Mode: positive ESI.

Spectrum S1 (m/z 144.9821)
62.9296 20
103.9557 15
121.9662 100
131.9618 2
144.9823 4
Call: Likely inorganic or metal-containing ion. Retention time: 1276 s.

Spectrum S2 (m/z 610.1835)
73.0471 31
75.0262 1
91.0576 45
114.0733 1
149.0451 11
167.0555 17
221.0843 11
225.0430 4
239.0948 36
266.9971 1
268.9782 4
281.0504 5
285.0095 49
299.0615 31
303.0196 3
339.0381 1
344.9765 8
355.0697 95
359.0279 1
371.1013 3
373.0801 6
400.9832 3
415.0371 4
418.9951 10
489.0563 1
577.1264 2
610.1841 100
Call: Likely siloxane background ion. Retention time: 1279 s.

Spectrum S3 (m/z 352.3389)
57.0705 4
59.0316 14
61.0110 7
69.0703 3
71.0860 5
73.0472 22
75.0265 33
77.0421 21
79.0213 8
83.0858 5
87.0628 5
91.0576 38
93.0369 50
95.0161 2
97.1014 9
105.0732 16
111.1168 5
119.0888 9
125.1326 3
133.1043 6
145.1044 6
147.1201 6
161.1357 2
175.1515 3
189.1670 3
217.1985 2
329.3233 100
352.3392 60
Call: Small ions: 97.1014 C7H13+, 83.0858 C6H11+, 71.0860 C5H11+. Formula: undetermined. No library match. Retention time: 1280 s.

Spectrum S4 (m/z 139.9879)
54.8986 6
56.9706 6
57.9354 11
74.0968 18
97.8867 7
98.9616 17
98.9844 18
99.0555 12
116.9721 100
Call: Likely inorganic or metal-containing ion. Retention time: 1280 s.

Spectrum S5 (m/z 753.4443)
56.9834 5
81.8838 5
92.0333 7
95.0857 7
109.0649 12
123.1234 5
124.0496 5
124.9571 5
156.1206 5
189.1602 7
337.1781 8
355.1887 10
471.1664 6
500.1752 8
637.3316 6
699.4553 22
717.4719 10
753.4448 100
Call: Small ions: 109.0649 C7H9O+, 95.0857 C7H11+. Formula: undetermined. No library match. Retention time: 1280 s.

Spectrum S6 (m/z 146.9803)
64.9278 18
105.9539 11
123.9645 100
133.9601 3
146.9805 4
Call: Likely magnesium adduct ion: MgC2H4N2O2Cl+. Retention time: 1281 s.

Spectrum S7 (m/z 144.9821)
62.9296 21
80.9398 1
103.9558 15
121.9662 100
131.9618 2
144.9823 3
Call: Likely inorganic or metal-containing ion. Retention time: 1281 s.

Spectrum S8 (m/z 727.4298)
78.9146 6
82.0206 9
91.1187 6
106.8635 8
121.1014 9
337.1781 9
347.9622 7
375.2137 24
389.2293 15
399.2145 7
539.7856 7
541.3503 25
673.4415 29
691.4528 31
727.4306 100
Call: Tentative composition C41H65ClNaO7+. A better scan would help confirm this. Retention time: 1284 s.
Ranked candidates for C41H65ClO7 [M+Na]+: COC(=O)C12CCC(C(C)C)CC(=O)C(C)CCCC(C)CC(=O)C1CC(C)=C1C(O)CC(C)(Cl)C3CCC(C)(O3)C(O)CCC(C)=CC12: 0.25 | none of these: 0.75
Assigned peaks: 121.1014 C9H13+ | 375.2137 C20H32NaO5+ | 389.2293 C21H34NaO5+ | 541.3503 C31H50NaO6+ | 691.4528 C41H64NaO7+ (HCl lost) | 727.4306 C41H65ClNaO7+ (precursor)

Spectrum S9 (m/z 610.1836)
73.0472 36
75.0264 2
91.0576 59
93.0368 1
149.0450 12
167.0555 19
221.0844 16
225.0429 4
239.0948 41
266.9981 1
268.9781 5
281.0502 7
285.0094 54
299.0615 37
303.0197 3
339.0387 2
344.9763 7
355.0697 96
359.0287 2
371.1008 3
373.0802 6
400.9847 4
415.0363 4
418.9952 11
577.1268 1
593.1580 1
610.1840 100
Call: Likely siloxane background ion. Retention time: 1285 s.

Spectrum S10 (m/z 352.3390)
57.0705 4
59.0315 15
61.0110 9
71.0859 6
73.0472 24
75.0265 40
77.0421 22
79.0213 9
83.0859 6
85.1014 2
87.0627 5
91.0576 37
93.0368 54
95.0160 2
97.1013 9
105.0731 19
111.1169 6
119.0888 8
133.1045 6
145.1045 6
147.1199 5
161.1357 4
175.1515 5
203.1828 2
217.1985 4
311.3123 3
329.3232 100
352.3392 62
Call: Small ions: 111.1169 C8H15+, 97.1013 C7H13+, 83.0859 C6H11+, 71.0859 C5H11+. Formula: undetermined. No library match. Retention time: 1285 s.

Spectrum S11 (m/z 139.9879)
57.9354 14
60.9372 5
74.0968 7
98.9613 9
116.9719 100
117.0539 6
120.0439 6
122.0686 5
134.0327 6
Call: Likely nickel adduct ion: NiC4H6N2+. Retention time: 1285 s.

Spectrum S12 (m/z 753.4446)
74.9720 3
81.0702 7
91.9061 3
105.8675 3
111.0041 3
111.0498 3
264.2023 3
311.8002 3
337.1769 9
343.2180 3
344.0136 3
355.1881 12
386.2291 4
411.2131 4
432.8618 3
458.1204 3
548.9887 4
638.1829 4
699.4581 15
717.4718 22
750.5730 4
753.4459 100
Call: Mass differences fit HCl to 717.4718. Small ions: 81.0702 C6H9+. Formula: undetermined. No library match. Retention time: 1285 s.

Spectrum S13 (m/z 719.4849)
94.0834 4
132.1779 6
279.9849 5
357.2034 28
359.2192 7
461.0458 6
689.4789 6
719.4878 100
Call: Tentative formulas, best first: C38H72O10P+ (64% of fragment height). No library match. Retention time: 1286 s.

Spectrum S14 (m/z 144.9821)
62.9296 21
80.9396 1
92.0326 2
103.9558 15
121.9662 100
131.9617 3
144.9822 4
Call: Likely inorganic or metal-containing ion. Retention time: 1287 s.

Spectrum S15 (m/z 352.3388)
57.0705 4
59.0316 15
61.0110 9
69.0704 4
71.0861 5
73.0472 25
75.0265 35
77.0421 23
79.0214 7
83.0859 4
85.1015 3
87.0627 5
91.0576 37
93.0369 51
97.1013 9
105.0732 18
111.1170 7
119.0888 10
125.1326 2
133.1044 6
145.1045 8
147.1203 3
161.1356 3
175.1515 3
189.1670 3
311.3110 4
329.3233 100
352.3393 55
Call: Small ions: 111.1170 C8H15+, 97.1013 C7H13+. Formula: undetermined. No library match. Retention time: 1290 s.

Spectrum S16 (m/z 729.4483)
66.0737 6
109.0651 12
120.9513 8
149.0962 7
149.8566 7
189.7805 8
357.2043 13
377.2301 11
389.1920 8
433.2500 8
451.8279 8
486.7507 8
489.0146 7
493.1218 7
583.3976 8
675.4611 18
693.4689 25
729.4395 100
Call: Small ions: 149.0962 C10H13O+, 109.0651 C7H9O+. Formula: undetermined. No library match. Retention time: 1291 s.

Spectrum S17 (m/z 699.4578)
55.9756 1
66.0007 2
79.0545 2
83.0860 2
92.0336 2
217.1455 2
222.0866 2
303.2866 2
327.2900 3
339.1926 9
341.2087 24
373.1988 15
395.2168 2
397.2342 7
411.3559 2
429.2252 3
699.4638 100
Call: Small ions: 83.0860 C6H11+, 79.0545 C6H7+. Formula: undetermined. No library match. Retention time: 1292 s.

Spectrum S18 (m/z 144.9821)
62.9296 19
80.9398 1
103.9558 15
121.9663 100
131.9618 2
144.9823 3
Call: Likely inorganic or metal-containing ion. Retention time: 1292 s.

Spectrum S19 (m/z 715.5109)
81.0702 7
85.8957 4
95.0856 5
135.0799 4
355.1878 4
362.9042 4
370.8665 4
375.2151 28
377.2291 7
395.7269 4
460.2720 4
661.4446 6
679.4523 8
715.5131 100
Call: Tentative composition C41H72NaO8+. Retention time: 1292 s.
Assigned peaks: 81.0702 C6H9+ | 95.0856 C7H11+ | 135.0799 C9H11O+ | 355.1878 C20H28NaO4+ | 375.2151 C20H32NaO5+ | 377.2291 C20H34NaO5+ | 715.5131 C41H72NaO8+ (precursor)

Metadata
Species: Caenorhabditis elegans
Instrument: Q Exactive HF
Run details: strain: N2 (wild type); method: positive mode, MS2 top10; genotype: wild type; material: worm body (endo-metabolome)
Title: Serotonin biosynthesis and metabolism in C. elegans
